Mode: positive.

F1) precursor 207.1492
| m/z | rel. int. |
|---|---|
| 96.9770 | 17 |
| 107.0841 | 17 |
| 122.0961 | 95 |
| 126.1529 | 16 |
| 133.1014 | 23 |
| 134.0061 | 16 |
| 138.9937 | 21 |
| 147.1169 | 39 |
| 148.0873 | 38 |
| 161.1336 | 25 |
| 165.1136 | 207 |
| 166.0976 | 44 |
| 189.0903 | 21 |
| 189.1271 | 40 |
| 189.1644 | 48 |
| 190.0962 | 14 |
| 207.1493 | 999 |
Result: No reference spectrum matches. No formula scored well. Low-mass fragments fit 165.1136 C8H13N4+, 148.0873 C8H10N3+, 147.1169 C11H15+, 133.1014 C10H13+, 122.0961 C8H12N+. Elutes at 3.1 min.

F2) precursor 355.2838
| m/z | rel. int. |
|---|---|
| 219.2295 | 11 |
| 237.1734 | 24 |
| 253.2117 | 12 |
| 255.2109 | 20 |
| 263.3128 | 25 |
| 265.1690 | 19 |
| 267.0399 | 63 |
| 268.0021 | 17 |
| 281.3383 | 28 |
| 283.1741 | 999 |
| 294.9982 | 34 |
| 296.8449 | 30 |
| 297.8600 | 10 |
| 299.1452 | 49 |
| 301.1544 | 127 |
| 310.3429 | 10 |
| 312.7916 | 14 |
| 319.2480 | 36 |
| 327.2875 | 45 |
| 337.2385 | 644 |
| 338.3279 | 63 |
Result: Ion formula C21H39O4+; adduct and structure open. A better scan would help confirm this. Much of the strong signal is not assigned to this ion. Elutes at 10.3 min.

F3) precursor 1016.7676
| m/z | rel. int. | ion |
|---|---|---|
| 269.2209 | 19 |  |
| 293.2117 | 24 |  |
| 311.1940 | 21 |  |
| 361.2448 | 15 |  |
| 385.2437 | 120 |  |
| 387.3069 | 10 |  |
| 669.5275 | 47 |  |
| 671.5077 | 999 | C48H65NO+• |
| 672.1617 | 16 |  |
| 673.4593 | 36 |  |
| 695.4788 | 481 |  |
| 697.4988 | 49 | C50H65O2+ |
| 981.7474 | 22 |  |
| 999.1826 | 15 |  |
| 999.7907 | 267 |  |
Result: Ion formula C67H102NO6+; adduct and structure open. Likely class: Glycerolipids. A better scan would help confirm this. Estimated probability 0.96. Elutes at 25.8 min.

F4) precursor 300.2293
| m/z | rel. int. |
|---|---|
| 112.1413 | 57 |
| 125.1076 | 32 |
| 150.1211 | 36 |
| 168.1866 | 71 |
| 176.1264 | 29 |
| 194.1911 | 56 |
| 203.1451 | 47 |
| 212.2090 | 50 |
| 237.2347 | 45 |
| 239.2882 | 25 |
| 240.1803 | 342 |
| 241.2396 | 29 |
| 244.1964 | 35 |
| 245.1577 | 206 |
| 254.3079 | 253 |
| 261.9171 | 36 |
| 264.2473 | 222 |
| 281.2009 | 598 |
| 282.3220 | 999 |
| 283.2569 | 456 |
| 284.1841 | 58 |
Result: Ion formula C18H31NNaO+; adduct and structure open. This ion alone may not settle the call. Elutes at 7.4 min.

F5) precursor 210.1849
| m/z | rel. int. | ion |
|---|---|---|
| 95.0852 | 61 | C7H11+ |
| 100.1118 | 103 | C6H14N+ |
| 109.1011 | 58 | C8H13+ |
| 111.0802 | 14 |  |
| 114.0912 | 40 | C6H12NO+ |
| 119.0855 | 26 |  |
| 128.1070 | 33 | C7H14NO+ |
| 133.1011 | 27 | C10H13+ |
| 135.1169 | 22 | C10H15+ |
| 139.1229 | 46 |  |
| 147.1167 | 16 | C11H15+ |
| 149.1326 | 22 | C11H17+ |
| 151.1481 | 75 | C11H19+ |
| 175.1481 | 297 | C13H19+ |
| 182.1903 | 91 | C12H24N+ |
| 183.1937 | 13 |  |
| 193.1587 | 364 | C13H21O+ |
| 208.0276 | 17 |  |
| 210.1854 | 999 | precursor |
Result: Tentatively the lipid FA 13:2 amide (C13H23NO, [M+H]+). Estimated probability 0.65. Elutes at 8.3 min.

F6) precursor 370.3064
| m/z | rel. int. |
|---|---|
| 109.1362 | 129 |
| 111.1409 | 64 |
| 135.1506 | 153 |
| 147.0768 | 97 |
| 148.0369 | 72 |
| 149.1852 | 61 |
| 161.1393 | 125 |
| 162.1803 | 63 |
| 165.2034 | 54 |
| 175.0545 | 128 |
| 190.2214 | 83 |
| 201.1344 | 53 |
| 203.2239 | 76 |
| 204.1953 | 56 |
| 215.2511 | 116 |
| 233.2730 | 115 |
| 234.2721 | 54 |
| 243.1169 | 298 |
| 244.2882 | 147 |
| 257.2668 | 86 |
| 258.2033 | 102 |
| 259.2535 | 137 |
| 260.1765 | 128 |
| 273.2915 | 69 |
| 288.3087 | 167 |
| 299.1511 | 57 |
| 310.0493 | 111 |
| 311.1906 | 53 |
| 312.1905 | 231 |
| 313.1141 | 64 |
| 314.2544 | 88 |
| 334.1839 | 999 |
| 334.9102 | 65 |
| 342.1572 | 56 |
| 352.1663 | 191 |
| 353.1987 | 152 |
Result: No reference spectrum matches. No formula scored well. Low-mass fragments fit 161.1393 C6H17N4O+, 147.0768 C5H11N2O3+. Elutes at 3.5 min.

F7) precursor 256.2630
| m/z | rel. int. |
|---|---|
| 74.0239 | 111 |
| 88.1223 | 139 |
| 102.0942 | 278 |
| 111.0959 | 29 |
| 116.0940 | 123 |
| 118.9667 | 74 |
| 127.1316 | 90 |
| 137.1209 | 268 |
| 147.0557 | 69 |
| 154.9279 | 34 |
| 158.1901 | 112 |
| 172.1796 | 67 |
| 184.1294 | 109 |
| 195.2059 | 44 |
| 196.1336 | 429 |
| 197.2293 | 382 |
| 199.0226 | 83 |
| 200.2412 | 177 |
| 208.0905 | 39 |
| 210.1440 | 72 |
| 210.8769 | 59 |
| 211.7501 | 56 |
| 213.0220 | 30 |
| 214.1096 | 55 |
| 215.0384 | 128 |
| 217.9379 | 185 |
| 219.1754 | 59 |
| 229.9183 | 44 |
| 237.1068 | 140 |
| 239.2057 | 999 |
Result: Best ion formula, uncertain: C16H34NO+. Elutes at 10.7 min.

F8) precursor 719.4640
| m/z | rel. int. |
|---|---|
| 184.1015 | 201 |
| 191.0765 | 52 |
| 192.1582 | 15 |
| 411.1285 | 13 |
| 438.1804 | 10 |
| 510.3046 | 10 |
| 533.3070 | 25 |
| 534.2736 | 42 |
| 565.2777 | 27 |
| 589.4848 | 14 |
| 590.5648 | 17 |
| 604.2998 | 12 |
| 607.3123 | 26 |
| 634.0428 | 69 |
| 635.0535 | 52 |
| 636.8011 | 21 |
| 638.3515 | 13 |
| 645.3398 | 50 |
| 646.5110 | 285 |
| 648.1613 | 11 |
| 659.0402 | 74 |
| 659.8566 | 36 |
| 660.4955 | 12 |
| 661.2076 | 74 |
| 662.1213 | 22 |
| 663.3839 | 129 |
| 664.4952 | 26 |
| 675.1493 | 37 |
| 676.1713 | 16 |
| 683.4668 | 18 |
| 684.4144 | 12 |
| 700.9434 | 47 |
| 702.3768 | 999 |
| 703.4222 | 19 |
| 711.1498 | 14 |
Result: Best ion formula, uncertain: C42H61N4O6+. The selected precursor is its M+2 isotope peak. Elutes at 10.7 min.

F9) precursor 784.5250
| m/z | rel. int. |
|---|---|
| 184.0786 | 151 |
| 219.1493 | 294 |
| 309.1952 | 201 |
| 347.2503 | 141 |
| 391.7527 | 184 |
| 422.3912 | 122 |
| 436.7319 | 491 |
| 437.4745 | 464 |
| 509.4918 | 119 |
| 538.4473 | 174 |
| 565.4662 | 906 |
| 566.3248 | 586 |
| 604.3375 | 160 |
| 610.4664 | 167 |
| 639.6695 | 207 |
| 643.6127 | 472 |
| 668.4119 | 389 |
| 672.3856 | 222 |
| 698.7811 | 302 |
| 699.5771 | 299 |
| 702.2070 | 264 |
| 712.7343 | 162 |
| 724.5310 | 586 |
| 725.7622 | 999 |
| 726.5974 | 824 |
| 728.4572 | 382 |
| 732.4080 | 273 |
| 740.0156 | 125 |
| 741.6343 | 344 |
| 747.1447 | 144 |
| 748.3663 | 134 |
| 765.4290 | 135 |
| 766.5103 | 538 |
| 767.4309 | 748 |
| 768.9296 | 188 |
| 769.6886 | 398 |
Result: Best ion formula, uncertain: C48H70N3O6+. This ion alone may not settle the call. Elutes at 14.2 min.

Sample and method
Species: Homo sapiens
This injection: extract: modified Folch chloroform/methanol; material: plasma; method: LC-MS positive mode, Orbitrap Velos, CSH column
Study: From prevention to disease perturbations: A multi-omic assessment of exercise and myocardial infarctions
